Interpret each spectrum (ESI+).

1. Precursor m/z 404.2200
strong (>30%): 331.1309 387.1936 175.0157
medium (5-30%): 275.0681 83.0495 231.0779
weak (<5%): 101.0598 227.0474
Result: Likely metal adduct ion. Estimated probability 0.57. Retention 4.8 min.

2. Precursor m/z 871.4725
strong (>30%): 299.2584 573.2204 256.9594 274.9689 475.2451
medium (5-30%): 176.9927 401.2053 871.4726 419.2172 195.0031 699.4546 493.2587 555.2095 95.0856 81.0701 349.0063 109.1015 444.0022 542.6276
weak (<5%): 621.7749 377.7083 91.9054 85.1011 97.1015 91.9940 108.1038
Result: By mass alone: 109.1015 C8H13+, 95.0856 C7H11+, 81.0701 C6H9+. Retention 5.3 min.

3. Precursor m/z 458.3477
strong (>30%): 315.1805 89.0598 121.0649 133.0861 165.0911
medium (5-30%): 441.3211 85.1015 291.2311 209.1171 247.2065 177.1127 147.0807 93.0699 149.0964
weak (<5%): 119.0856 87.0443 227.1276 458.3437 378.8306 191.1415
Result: Tentatively CCCCCCCCCc1ccc(OCCOCCOCCOCCOCCO)cc1 or a related isomer (C25H44O6, [M+NH4]+). Estimated probability 0.51. Retention 5.4 min.
Ranked candidates for C25H44O6 [M+NH4]+: CCCCCCC(C)(C)c1ccc(OCCOCCOCCOCCOCCO)cc1: 0.28; CCCCCCCCCc1ccc(OCCOCCOCCOCCOCCO)cc1: 0.14; something else: 0.58

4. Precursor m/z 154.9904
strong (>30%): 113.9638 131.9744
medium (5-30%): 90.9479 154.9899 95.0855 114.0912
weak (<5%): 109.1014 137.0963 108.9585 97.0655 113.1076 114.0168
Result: Probably not a sample metabolite as such: iron adduct ion, FeC4H7N2O+. Estimated probability 0.92. Retention 5.3 min.

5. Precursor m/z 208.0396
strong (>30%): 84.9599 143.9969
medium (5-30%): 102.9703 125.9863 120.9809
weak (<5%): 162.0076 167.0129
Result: Probably not a sample metabolite as such: calcium adduct ion, CaC7H10N3O2+. Estimated probability 0.80. Retention 4.6 min.

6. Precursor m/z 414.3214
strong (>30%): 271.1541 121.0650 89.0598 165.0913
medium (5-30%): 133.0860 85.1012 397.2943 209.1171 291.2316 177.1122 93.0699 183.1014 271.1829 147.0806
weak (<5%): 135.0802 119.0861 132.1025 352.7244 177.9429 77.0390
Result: Ion C23H44NO5+, likely [M+NH4]+ of C23H40O5; structure open. Estimated probability 0.99. Retention 5.4 min.
Ranked candidates for C23H40O5 [M+NH4]+: CCCCCCC(C)(C)c1ccc(OCCOCCOCCOCCO)cc1: 0.30; something else: 0.70

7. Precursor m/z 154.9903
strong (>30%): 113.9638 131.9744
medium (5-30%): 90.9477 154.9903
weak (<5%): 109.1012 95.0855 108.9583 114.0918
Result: Probably not a sample metabolite as such: iron adduct ion, FeC4H7N2O+. Estimated probability 0.92. Retention 4.8 min.

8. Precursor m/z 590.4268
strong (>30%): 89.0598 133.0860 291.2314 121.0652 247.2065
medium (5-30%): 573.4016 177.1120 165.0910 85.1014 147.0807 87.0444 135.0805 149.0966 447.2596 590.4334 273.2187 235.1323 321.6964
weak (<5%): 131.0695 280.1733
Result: Tentatively CCCCCCCCCc1ccc(OCCOCCOCCOCCOCCOCCOCCOCCO)cc1 or a related isomer (C31H56O9, [M+NH4]+). Estimated probability 0.52. Retention 5.4 min.
Ranked candidates for C31H56O9 [M+NH4]+: CCCCCCCCCc1ccc(OCCOCCOCCOCCOCCOCCOCCOCCO)cc1: 0.30; CCCCCCC(C)(C)c1ccc(OCCOCCOCCOCCOCCOCCOCCOCCO)cc1: 0.20; something else: 0.50

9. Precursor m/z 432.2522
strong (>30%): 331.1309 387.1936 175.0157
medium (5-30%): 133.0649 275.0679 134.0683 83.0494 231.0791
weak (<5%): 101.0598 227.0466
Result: Best ion formula, uncertain: C28H34NO3+. This scan alone may not settle the call. Retention 4.8 min.

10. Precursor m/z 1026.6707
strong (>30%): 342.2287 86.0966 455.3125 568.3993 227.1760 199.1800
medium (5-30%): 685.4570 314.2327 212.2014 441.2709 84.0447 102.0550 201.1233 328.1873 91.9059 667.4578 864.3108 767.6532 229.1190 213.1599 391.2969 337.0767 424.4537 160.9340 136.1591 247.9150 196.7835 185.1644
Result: Ion C51H92N7O14+, likely [M+H]+ of C51H91N7O14; structure open. Likely class: Carboxylic acids and derivatives. Estimated probability 0.75. Retention 5.4 min.
Ranked candidates for C51H91N7O14 [M+H]+: CC(C)CCCCCCCC(O)CC(=O)NC(CCC(=O)O)C(=O)NC(CC(C)C)C(=O)NC(CC(C)C)C(=O)NC(C(=O)NC(CC(=O)O)C(=O)NC(CC(C)C)C(=O)NC(CC(C)C)C(=O)O)C(C)C: 0.28; something else: 0.72

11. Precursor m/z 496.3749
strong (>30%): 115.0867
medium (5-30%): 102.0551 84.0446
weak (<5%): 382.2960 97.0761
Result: Best ion formula, uncertain: C27H50N3O5+. Estimated probability 0.62. Retention 5.4 min.

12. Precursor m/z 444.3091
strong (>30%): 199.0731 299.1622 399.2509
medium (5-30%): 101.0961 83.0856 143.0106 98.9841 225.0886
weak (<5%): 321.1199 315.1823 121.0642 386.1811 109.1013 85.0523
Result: Ion C20H47NO7P+, likely [M+NH4]+ of C20H43O7P; structure open. Estimated probability 0.84. Retention 5.3 min.
Ranked candidates for C20H43O7P [M+NH4]+: CCCCCCOCCOP(=O)(OCCOCCCC)OCCOCCCC (in silico): 0.10; something else: 0.90

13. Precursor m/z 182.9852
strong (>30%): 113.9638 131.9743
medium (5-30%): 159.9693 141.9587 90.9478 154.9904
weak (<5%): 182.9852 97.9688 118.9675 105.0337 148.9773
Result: Likely inorganic or metal-containing ion. Estimated probability 0.80. Retention 5.1 min.

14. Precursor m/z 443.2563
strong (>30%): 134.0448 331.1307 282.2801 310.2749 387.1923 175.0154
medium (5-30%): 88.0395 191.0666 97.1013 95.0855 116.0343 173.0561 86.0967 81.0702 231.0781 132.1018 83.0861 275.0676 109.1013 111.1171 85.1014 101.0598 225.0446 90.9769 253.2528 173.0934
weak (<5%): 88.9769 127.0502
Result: Mass differences fit C4H8 to 387.1923. By mass alone: 97.1013 C7H13+, 95.0855 C7H11+, 88.0395 C3H6NO2+. Retention 5.4 min.

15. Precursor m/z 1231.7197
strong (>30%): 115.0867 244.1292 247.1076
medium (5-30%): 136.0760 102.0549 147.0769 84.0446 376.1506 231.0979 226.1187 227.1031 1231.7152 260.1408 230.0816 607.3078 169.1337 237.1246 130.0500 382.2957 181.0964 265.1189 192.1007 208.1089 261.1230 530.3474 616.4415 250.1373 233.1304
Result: By mass alone: 136.0760 C8H10NO+, 115.0867 C5H11N2O+, 102.0549 C4H8NO2+. Commonly read as 136.0760 (tyrosine immonium), though other structures fit. Retention 5.0 min.

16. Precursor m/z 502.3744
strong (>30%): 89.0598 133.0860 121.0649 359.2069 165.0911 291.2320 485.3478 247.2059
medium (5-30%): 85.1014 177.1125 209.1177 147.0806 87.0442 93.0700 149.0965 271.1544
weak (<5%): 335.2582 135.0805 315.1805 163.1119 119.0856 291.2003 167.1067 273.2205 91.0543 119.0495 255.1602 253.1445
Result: Tentatively CCCCCCCCCc1ccc(OCCOCCOCCOCCOCCOCCO)cc1 or a related isomer (C27H48O7, [M+NH4]+). Likely class: Benzene and substituted derivatives. Estimated probability 0.51. Retention 5.4 min.
Ranked candidates for C27H48O7 [M+NH4]+: CCCCCCC(C)(C)c1ccc(OCCOCCOCCOCCOCCOCCO)cc1: 0.21; CCCCCCCCCc1ccc(OCCOCCOCCOCCOCCOCCO)cc1: 0.14; something else: 0.65

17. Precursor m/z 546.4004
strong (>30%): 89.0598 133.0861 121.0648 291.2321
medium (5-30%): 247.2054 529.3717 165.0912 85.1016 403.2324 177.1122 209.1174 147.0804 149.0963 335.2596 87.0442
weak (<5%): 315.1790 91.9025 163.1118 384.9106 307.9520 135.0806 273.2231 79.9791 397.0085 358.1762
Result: Tentatively CCCCCCCCCc1ccc(OCCOCCOCCOCCOCCOCCOCCO)cc1 or a related isomer (C29H52O8, [M+NH4]+). Likely class: Benzene and substituted derivatives. Estimated probability 0.52. Retention 5.4 min.
Ranked candidates for C29H52O8 [M+NH4]+: CCCCCCCCCc1ccc(OCCOCCOCCOCCOCCOCCOCCO)cc1: 0.22; CCCCCCC(C)(C)c1ccc(OCCOCCOCCOCCOCCOCCOCCO)cc1: 0.18; something else: 0.60

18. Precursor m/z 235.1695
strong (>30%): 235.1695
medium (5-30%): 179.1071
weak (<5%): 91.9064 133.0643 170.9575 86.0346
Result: Ion C15H23O2+, likely [M+H]+ of C15H22O2; structure open. Estimated probability 0.88. Retention 5.2 min.

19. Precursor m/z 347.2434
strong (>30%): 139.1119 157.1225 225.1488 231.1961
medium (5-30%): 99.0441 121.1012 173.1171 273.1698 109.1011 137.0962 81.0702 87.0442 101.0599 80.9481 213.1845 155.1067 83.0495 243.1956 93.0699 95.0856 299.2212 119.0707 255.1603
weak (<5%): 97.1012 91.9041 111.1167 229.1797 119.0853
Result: Ion C18H35O6+, likely [M+H]+ of C18H34O6; structure open. Estimated probability 0.87. Retention 4.6 min.

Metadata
Organism: Bacillus subtilis
MS platform: Q Exactive
Project: Bacillus-Fungus interaction IV
Repository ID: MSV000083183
